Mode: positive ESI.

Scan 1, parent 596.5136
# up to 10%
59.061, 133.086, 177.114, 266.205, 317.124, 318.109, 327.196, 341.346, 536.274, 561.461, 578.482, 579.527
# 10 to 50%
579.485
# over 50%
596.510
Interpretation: Tentatively CCCCCCCCCCCCCCCCCCOCCOCCOCCOCCOCCOCCOCCO or a related isomer (C32H66O8, [M+NH4]+). A better scan would help confirm this. tR 4.4 min.
Peak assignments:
- 579.485 C32H67O8+ (loss of NH3)
- 596.510 C32H70NO8+ precursor
Possible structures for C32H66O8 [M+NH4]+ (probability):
- CCCCCCCCCCCCCCCCCCOCCOCCOCCOCCOCCOCCOCCO 0.51
- other 0.49

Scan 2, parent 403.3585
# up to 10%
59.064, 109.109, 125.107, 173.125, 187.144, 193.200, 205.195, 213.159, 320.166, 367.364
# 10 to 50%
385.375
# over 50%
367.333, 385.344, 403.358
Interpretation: Composition C27H47O2+; not identified further. A better scan would help confirm this. tR 4.5 min.

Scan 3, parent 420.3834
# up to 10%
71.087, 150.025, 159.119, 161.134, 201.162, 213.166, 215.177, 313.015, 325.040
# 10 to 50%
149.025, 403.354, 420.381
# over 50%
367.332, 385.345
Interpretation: Composition C27H50NO2+; not identified further. Another ion of the same compound would help confirm this. tR 4.5 min.

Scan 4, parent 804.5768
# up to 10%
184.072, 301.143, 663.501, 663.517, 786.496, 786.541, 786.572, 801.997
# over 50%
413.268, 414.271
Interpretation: Tentative composition C43H83NO10P+. This spectrum alone may not be enough to confirm it. tR 4.5 min.
Peak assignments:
- 184.072 C5H15NO4P+

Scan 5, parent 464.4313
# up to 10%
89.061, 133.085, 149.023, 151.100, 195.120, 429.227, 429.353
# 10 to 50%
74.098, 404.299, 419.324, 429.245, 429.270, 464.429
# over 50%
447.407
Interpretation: C26H58NO5+; most likely C26H54O5 as [M+NH4]+. No structure assigned. A better scan would help confirm this. tR 4.6 min.
Peak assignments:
- 447.407 C26H55O5+ (loss of NH3)
- 464.429 C26H58NO5+ precursor
Possible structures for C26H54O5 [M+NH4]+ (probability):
- 2-[2-[2-(2-octadecoxyethoxy)ethoxy]ethoxy]ethanol, CCCCCCCCCCCCCCCCCCOCCOCCOCCOCCO 0.43
- other 0.57

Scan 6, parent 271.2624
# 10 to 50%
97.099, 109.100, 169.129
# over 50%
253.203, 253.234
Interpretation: Tentative composition C17H35O2+. A better scan would help confirm this. tR 4.7 min.

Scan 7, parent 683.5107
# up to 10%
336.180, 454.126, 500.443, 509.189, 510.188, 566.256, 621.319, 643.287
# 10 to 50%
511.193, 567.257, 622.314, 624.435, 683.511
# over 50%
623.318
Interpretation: Tentative composition C36H73N2NaO6P+. Much of the strong signal is not assigned to this ion. tR 4.7 min.

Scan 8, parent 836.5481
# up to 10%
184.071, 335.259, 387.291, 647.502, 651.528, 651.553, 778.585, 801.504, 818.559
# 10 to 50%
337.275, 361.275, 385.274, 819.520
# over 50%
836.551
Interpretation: Mass differences fit NH3 to 819.520. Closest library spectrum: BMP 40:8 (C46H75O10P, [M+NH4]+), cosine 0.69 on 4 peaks; too weak to name it. tR 4.9 min.

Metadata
Organism or sample type: Homo sapiens
Study design: Lipidomics of HuH-7_Lok liver cell lines with stable overexpression or shRNA knockdown of NAFLD-associated genes such as PNPLA3, GCKR, PPP1R3B and TM6SF2. All cells were loaded with oleate-BSA before collection. The design compares modified lines with vector or non-targeting controls.
Genotype: non-targeting shRNA control
Strain: HuH-7_Lok
Material: HuH-7_Lok liver cell line cells
Treatment: BSA-oleate
Dose: 200 µM oleate for 24 h
Medium: delipidated serum DMEM
Study: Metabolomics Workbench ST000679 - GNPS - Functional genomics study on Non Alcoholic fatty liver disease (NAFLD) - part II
Tags: Metabolomics Workbench, ST000679, MS analysis
